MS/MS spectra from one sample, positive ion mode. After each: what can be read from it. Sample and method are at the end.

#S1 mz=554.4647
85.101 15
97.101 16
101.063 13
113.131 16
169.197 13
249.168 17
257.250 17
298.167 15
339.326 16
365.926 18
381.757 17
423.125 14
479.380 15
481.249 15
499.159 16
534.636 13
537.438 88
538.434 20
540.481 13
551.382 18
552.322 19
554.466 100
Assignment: Losses from the precursor: NH3 to 537.438. Small ions: 169.197 C12H25+, 113.131 C8H17+, 97.101 C7H13+, 85.101 C6H13+. Retention time: 7.4 min.

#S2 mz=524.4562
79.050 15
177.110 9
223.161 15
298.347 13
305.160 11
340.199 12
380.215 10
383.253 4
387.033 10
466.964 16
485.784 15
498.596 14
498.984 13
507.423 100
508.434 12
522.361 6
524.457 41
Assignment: Tentative composition C28H62NO7+. This scan alone may not settle the call. Retention time: 8.0 min.

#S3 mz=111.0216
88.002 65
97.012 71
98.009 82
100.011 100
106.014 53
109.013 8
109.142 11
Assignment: Tentative composition C2H8O3P+. This scan alone may not settle the call. Some main peaks are unassigned, so the spectrum may be mixed. Retention time: 8.0 min.

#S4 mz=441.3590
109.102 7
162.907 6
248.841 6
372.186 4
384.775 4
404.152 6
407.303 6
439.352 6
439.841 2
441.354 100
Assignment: Tentative composition C24H50NaO5+. This ion alone may not settle the call. Retention time: 8.0 min.

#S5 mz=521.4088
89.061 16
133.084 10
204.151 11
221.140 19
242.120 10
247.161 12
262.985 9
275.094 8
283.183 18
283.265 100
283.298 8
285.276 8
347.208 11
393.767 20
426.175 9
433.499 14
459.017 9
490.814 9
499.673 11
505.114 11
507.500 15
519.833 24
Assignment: The ion is C28H57O8+. This scan alone may not settle the call. Some main peaks are unassigned, so the spectrum may be mixed. Retention time: 7.6 min.

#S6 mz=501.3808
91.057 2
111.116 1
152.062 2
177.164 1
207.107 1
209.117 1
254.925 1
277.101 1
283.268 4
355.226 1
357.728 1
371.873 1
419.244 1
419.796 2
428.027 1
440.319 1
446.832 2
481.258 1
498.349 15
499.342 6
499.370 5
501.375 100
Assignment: Tentative composition C26H54NaO7+. This ion alone may not settle the call. Retention time: 7.2 min.

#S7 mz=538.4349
98.880 3
119.088 5
134.088 4
221.136 4
227.029 4
281.074 4
283.224 3
283.265 100 (C18H35O2+)
284.266 30
284.296 6 (C18H38NO+)
285.018 10
311.299 3
331.214 3
344.065 3
355.075 7
386.997 3
477.371 3
521.405 26 (C28H57O8+ (NH3 lost))
522.413 3
523.418 4
536.388 3
538.433 21 (precursor)
Assignment: [M+NH4]+ of C28H56O8; a weak lead is CCCCCCCCCCCCCCCC(=O)OCCOCCOCCOCCOCCOCCO or something close to it. Estimated probability 0.67. Retention time: 7.6 min.
Structure candidates for C28H56O8 [M+NH4]+, most likely first: CCCCCCCCCCCCCCCC(=O)OCCOCCOCCOCCOCCOCCO 67%; other 33%

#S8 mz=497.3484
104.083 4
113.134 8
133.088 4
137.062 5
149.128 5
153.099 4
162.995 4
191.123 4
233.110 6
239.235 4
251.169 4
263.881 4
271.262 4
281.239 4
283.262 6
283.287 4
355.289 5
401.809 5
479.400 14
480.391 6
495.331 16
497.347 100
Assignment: Small ions: 113.134 C8H17+, 104.083 C3H10N3O+. Retention time: 7.2 min.

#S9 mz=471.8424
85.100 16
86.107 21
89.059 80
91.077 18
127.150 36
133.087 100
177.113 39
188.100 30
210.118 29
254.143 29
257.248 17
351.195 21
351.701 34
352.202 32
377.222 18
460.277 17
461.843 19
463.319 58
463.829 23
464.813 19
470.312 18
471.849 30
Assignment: Small ions: 127.150 C9H19+, 91.077 C4H11O2+, 89.059 C4H9O2+, 85.100 C6H13+. Often a marker: 89.059 (polyethylene glycol unit); isomers are possible. Retention time: 7.8 min.

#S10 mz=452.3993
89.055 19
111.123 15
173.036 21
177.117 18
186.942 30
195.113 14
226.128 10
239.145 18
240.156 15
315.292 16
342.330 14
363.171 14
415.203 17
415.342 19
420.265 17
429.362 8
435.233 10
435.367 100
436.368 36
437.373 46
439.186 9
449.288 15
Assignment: The ion is C24H54NO6+. This scan alone may not settle the call. Retention time: 7.4 min.

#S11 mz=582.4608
89.059 5 (C4H9O2+)
133.082 2
283.263 100 (C18H35O2+)
284.266 16
311.297 3
459.362 2
565.434 28 (C30H61O9+ (NH3 lost))
566.432 8 (C29H60NO9+ (CH4 lost))
582.459 27 (precursor)
Assignment: [M+NH4]+ of C30H60O9; probably CCCCCCCCCCCCCCCC(=O)OCCOCCOCCOCCOCCOCCOCCO or a near isomer. Estimated probability 0.73. Retention time: 7.6 min.
Structure candidates for C30H60O9 [M+NH4]+, most likely first: CCCCCCCCCCCCCCCC(=O)OCCOCCOCCOCCOCCOCCOCCO 73%; other 27%

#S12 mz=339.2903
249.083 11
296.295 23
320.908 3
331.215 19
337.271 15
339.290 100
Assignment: Tentative composition C19H40NaO3+. This ion alone may not settle the call. Retention time: 7.6 min.

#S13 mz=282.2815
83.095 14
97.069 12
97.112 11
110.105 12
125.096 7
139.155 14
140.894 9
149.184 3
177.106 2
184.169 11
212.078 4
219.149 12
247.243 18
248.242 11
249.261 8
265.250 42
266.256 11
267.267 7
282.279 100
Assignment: Tentative composition C18H36NO+. Retention time: 7.3 min.

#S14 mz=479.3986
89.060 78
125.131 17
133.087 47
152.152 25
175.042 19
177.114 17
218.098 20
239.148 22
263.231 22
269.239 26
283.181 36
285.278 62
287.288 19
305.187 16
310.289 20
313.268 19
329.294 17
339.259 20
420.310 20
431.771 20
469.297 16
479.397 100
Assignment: Tentative composition C26H55O7+. This scan alone may not settle the call. Retention time: 7.4 min.

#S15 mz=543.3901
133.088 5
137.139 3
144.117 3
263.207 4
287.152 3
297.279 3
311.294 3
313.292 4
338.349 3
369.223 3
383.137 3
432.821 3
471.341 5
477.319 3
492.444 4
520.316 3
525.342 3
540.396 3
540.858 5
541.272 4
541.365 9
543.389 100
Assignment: The ion is C28H56NaO8+. This ion alone may not settle the call. Retention time: 7.7 min.

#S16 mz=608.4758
181.048 4
215.177 3
233.071 3
254.145 5
255.221 3
273.253 4
279.191 3
309.279 100 (C20H37O2+)
310.282 23
310.324 4
311.275 4 (C23H35+)
351.728 4
390.959 3
448.234 4
459.367 4 (C26H51O6+)
591.373 6
591.444 21 (C32H63O9+ (NH3 lost))
592.462 8
598.814 5
605.925 5
606.874 4
608.475 40 (precursor)
Assignment: Likely formula C32H62O9 ([M+NH4]+, ion C32H66NO9+). This scan alone may not settle the call. Estimated probability 0.90. Retention time: 7.7 min.
Structure candidates for C32H62O9 [M+NH4]+, most likely first: CCCCCCCCC=CCCCCCCCC(=O)OCCOCCOCCOCCOCCOCCOCCO (in silico) 14%; other 86%

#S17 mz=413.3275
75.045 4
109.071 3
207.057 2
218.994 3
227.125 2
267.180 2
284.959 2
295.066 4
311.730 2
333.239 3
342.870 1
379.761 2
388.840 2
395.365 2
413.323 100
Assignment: Tentative composition C22H46NaO5+. This ion alone may not settle the call. Retention time: 7.4 min.

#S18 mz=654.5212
117.087 3
133.086 3
177.046 4
189.107 3
283.178 3
287.277 4
297.276 3
311.293 100 (C20H39O2+)
312.300 22
313.302 3
356.319 3
367.364 3
434.239 3
472.255 4
487.303 3
535.394 4
633.598 3
636.623 4
637.484 13 (C34H69O10+ (NH3 lost))
638.480 6 (C33H68NO10+ (CH4 lost))
639.508 4
654.517 40 (precursor)
Assignment: [M+NH4]+ of C34H68O10; a weak lead is CCCCCCCCCCCCCCCCCC(=O)OCCOCCOCCOCCOCCOCCOCCOCCO or something close to it. Likely class: Fatty Acyls. Estimated probability 0.67. Retention time: 8.1 min.
Structure candidates for C34H68O10 [M+NH4]+, most likely first: CCCCCCCCCCCCCCCCCC(=O)OCCOCCOCCOCCOCCOCCOCCOCCO 67%; other 33%

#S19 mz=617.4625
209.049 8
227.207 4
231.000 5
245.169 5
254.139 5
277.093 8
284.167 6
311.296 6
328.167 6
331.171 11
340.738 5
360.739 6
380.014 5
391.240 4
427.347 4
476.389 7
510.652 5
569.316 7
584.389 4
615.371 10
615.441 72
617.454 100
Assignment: Tentative composition C32H66NaO9+. This ion alone may not settle the call. Retention time: 8.0 min.

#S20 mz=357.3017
91.054 9 (C7H7+)
93.069 9 (C7H9+)
121.100 13 (C9H13+)
135.117 14 (C10H15+)
140.149 8
149.145 8
166.155 8
181.161 13 (C12H21O+)
223.188 8
247.243 35 (C18H31+)
265.251 100 (C18H33O+ (C3H8O3 lost))
266.252 23
268.295 8
283.257 8
284.269 11
314.289 7
336.408 8
339.287 65 (C21H39O3+ (H2O lost))
339.361 8
340.293 20
354.734 9
355.277 7
Assignment: Likely formula C21H40O4 ([M+H]+, ion C21H41O4+). Estimated probability 0.82. Retention time: 7.4 min.

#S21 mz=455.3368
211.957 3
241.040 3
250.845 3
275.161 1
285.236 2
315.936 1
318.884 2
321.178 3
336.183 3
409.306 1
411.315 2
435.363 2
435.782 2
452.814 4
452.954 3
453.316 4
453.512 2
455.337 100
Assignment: The ion is C24H48NaO6+. This ion alone may not settle the call. Retention time: 7.4 min.

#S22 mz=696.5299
89.057 18
132.107 10
133.088 16 (C6H13O3+)
159.116 9 (C12H15+)
171.139 9 (C10H19O2+)
175.152 10
213.190 8
229.122 9 (C15H17O2+)
309.280 94 (C20H37O2+)
310.280 9
376.195 8
433.380 9
441.374 9
525.285 10
587.348 8
603.817 9
626.155 9
665.853 8
679.508 32 (C36H71O11+ (NH3 lost))
680.497 13 (C35H70NO11+ (CH4 lost))
693.497 9
696.523 100 (precursor)
Assignment: [M+NH4]+ of C36H70O11; a weak lead is CCCCCCCCC=CCCCCCCCC(=O)OCCOCCOCCOCCOCCOCCOCCOCCOCCO or something close to it. This scan alone may not settle the call. Estimated probability 0.54. Retention time: 7.7 min.
Structure candidates for C36H70O11 [M+NH4]+, most likely first: CCCCCCCCC=CCCCCCCCC(=O)OCCOCCOCCOCCOCCOCCOCCOCCOCCO 54%; other 46%

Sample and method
Species: Homo sapiens
MS platform: maXis
Study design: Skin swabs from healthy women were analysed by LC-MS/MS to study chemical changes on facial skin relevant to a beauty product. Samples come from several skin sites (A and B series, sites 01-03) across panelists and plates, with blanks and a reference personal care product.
Sample: material: facial skin swab; clinical group: healthy; extract: ethanol-water 1:1; method: C18 reverse phase, ESI positive, maXis
Data set: Shiseido skin samples
